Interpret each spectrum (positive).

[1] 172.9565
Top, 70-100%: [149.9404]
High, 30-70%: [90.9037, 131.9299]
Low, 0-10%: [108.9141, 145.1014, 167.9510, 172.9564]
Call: Reads as inorganic or metal-containing ion. (p = 0.80). Retention 3.7 min.

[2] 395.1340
Top, 70-100%: [74.0971, 395.1365 [C19H23O9+ precursor]]
High, 30-70%: [199.1119 [C14H15O+], 215.1063 [C14H15O2+], 227.1070 [C15H15O2+], 229.1221 [C15H17O2+], 241.1222 [C16H17O2+], 285.1127 [C17H17O4+], 313.1066, 331.1159]
Call: Ion C19H23O9+, likely [M+H]+ of C19H22O9; structure open. (p = 0.79). Retention 3.7 min.

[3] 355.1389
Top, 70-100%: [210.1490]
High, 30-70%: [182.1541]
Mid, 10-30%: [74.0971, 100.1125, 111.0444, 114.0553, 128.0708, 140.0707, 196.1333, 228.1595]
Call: Ion formula probably C17H23O8+. A better scan would help confirm this. Some main peaks are unassigned, so the spectrum may be mixed. Retention 3.7 min.

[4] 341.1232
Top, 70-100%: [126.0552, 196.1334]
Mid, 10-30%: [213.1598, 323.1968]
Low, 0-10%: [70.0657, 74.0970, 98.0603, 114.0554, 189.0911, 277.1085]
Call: Ion formula probably C16H21O8+. A better scan would help confirm this. Some main peaks are unassigned, so the spectrum may be mixed. Retention 3.7 min.

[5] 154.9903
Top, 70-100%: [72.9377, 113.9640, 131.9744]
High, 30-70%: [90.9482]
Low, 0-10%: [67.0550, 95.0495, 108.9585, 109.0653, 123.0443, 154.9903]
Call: Reads as inorganic or metal-containing ion. (p = 0.80). Retention 3.7 min.

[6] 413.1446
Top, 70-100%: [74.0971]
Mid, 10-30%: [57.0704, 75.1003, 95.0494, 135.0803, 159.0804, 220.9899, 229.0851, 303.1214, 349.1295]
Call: The ion is C19H25O10+. A better scan would help confirm this. Retention 3.7 min.

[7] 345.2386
Top, 70-100%: [100.0762 [C5H10NO+]]
High, 30-70%: [86.0970 [C5H12N+], 115.0755 [C6H11O2+], 192.1019, 196.1332 [C11H18NO2+], 214.1438 [C11H20NO3+]]
Mid, 10-30%: [168.1384 [C10H18NO+], 210.1131, 242.1387 [C12H20NO4+], 345.2340]
Call: Ion C17H33N2O5+, likely [M+H]+ of C17H32N2O5; structure open. (p = 0.82). Retention 3.8 min.

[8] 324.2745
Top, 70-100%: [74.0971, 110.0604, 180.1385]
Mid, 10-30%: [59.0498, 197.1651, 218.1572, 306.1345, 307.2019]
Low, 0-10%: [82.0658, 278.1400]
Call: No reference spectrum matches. No formula scored well. Low-mass fragments fit 110.0604 C6H8NO+, 82.0658 C5H8N+, 74.0971 C4H12N+, 59.0498 C3H7O+. Retention 3.8 min.

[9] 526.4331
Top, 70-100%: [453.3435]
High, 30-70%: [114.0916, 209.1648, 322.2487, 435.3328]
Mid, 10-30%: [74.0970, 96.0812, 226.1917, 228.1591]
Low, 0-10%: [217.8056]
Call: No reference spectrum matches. No formula scored well. Low-mass fragments fit 114.0916 C6H12NO+, 96.0812 C6H10N+, 74.0970 C4H12N+. Retention 3.8 min.

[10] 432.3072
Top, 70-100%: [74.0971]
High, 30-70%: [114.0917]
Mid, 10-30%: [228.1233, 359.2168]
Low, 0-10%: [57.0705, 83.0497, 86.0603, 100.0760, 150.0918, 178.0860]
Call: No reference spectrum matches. Ranked ion formulas (unconfirmed): C21H42N3O6+ (score 0.19, explains 76%). Low-mass fragments fit 114.0917 C6H12NO+, 86.0603 C4H8NO+, 74.0971 C4H12N+, 57.0705 C4H9+. Retention 3.8 min.

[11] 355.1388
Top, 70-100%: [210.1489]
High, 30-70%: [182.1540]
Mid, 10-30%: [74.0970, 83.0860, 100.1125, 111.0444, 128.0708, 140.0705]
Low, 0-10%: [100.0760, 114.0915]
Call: Ion formula probably C17H23O8+. A better scan would help confirm this. Some main peaks are unassigned, so the spectrum may be mixed. Retention 3.8 min.

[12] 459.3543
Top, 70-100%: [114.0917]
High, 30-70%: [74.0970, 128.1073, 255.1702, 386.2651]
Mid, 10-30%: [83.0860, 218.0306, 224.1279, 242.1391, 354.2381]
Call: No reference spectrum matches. Ranked ion formulas (unconfirmed): C23H47N4O5+ (score 0.21, explains 63%). Low-mass fragments fit 128.1073 C7H14NO+, 114.0917 C6H12NO+, 83.0860 C6H11+, 74.0970 C4H12N+. Retention 3.9 min.

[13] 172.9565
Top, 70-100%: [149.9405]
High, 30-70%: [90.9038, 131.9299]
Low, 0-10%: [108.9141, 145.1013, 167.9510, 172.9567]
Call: Reads as inorganic or metal-containing ion. (p = 0.80). Retention 3.9 min.

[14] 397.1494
Top, 70-100%: [74.0970]
High, 30-70%: [315.1230 [C18H19O5+]]
Mid, 10-30%: [189.0911 [C12H13O2+], 199.1115 [C14H15O+], 227.1059, 245.1169, 269.1171 [C17H17O3+], 273.1123 [C16H17O4+], 287.1281 [C17H19O4+], 333.1328]
Call: Ion C19H25O9+, likely [M+H]+ of C19H24O9; structure open. (p = 0.90). Retention 3.9 min.

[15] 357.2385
Top, 70-100%: [114.0917 [C6H12NO+]]
High, 30-70%: [198.1491 [C11H20NO2+], 226.1440 [C12H20NO3+]]
Mid, 10-30%: [81.0705 [C6H9+], 98.0969 [C6H12N+], 116.1073 [C6H14NO+]]
Low, 0-10%: [96.0813 [C6H10N+], 99.0809 [C6H11O+], 242.1385 [C12H20NO4+], 357.2387 [C18H33N2O5+ precursor]]
Call: Ion C18H33N2O5+, likely [M+H]+ of C18H32N2O5; structure open. Class: Fatty Acyls. (p = 0.88). Retention 4.0 min.
Structure candidates for C18H32N2O5 [M+H]+, most likely first: O=CCCCCCNC(=O)CCCCC(=O)NCCCCCC(=O)O (in silico): 17%; none of these: 83%

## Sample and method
Source given for the study: environmental samples
MS platform: Q Exactive
Run details: setting: shipboard incubation experiment; method: LC-MS/MS positive mode, Q Exactive; material: seawater dissolved organic matter (PPL extract)
Title: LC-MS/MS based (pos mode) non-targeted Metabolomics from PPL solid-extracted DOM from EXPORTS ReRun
Keywords: dom, EXPORTS, Marine Metabolomics
Repository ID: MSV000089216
